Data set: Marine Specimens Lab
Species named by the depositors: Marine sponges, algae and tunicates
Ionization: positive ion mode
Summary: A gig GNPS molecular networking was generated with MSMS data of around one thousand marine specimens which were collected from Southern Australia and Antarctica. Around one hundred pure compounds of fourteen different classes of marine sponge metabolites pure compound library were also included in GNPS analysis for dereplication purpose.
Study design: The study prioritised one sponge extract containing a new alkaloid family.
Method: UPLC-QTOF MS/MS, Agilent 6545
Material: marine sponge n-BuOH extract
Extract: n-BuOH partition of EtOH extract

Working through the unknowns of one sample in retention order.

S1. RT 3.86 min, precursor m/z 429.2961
91.054 11 = C7H7+,
121.084 10,
128.120 9,
133.061 9,
177.059 9,
301.084 12,
397.270 50 = C24H38NaO3+ (loss of CH4O),
398.276 21,
411.287 29 = C25H40NaO3+ (loss of H2O),
429.298 100 = C25H42NaO4+ precursor
Call: Best ion formula, uncertain: C25H42NaO4+. This ion alone may not settle the call.

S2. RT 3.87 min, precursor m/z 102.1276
51.024 66,
58.065 100 = C3H8N+ (loss of C3H8),
72.082 16 = C4H10N+ (loss of C2H6),
74.101 13
Call: Likely Triethylamine, CCN(CC)CC (C6H15N, [M+H]+). Class: Organonitrogen compounds.
Ranked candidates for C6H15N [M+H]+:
Triethylamine, CCN(CC)CC 0.76
other 0.24

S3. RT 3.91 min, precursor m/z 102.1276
51.021 6,
58.065 100 = C3H8N+ (loss of C3H8),
59.067 7,
60.082 15 = C3H10N+ (loss of C3H6),
74.920 10,
77.037 12
Call: [M+H]+ of C6H15N; best candidate, uncertain: Triethylamine, CCN(CC)CC. Class: Organonitrogen compounds.
Ranked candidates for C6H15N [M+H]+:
Triethylamine, CCN(CC)CC 0.58
other 0.42

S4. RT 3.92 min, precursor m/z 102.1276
51.023 28,
58.064 100 = C3H8N+ (loss of C3H8),
74.094 10,
74.923 10
Call: Likely Triethylamine, CCN(CC)CC (C6H15N, [M+H]+). Class: Organonitrogen compounds.
Ranked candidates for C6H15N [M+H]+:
Triethylamine, CCN(CC)CC 0.76
other 0.24

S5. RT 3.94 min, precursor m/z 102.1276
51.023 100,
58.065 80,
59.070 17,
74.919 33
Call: C6H16N+; most likely C6H15N as [M+H]+. No structure assigned.

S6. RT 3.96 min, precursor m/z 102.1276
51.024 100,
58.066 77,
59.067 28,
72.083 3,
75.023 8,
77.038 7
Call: C6H16N+; most likely C6H15N as [M+H]+. No structure assigned.

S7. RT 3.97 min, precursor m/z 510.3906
57.070 57 = C4H9+,
71.086 19 = C5H11+,
73.028 53 = C3H5O2+,
85.100 11 = C6H13+,
86.096 37 = C5H12N+,
89.060 23,
104.106 100 = C5H14NO+,
125.001 18 = C2H6O4P+,
166.063 13 = C5H13NO3P+,
184.073 25 = C5H15NO4P+
Call: Tentatively the lipid LPC O-18:0 (C26H56NO6P, [M+H]+).

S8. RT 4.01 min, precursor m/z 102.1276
51.023 43,
58.065 100 = C3H8N+ (loss of C3H8),
74.097 10 = C4H12N+ (loss of C2H4),
77.038 4
Call: Likely Triethylamine, CCN(CC)CC (C6H15N, [M+H]+). Class: Organonitrogen compounds.
Ranked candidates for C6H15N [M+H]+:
Triethylamine, CCN(CC)CC 0.76
other 0.24
